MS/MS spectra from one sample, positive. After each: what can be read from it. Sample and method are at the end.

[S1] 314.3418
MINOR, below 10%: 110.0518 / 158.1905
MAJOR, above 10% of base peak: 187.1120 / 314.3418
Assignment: Ion formula probably C20H44NO+. RT 364 s.

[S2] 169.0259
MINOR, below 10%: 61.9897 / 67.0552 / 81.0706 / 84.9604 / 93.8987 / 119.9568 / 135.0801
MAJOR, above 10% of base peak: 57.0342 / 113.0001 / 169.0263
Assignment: Ranked ion formulas (unconfirmed): C4H10O5P+, score 0.29. RT 401 s.

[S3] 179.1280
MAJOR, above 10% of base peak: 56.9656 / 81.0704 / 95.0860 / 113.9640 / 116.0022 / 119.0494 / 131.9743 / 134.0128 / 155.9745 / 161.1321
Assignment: No confident match or formula. RT 418 s.

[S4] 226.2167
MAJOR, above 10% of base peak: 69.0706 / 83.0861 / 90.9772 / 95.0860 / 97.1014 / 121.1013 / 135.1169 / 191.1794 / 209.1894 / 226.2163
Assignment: Composition C14H28NO+; not identified further. Class: Fatty Acyls. RT 469 s.
Assigned peaks: 69.0706 C5H9+; 83.0861 C6H11+; 95.0860 C7H11+; 97.1014 C7H13+; 121.1013 C9H13+; 191.1794 C14H23+ (H2O + NH3 lost); 209.1894 C14H25O+ (NH3 lost); 226.2163 precursor

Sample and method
Organism: Rattus norvegicus
Instrument: Q Exactive
Method: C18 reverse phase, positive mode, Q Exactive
Extract: methanol-water methanol-water (4:1)
Strain: Sprague Dawley
Latitude and longitude as deposited: 42.06 N, 87.67 W
Treatment: prebiotic diet (GOS and polydextrose)
Time: time point 4
Material: blood plasma
Sleep: sleep deprivation
Data set: ONR Primary - Stool and Plasma
Tags: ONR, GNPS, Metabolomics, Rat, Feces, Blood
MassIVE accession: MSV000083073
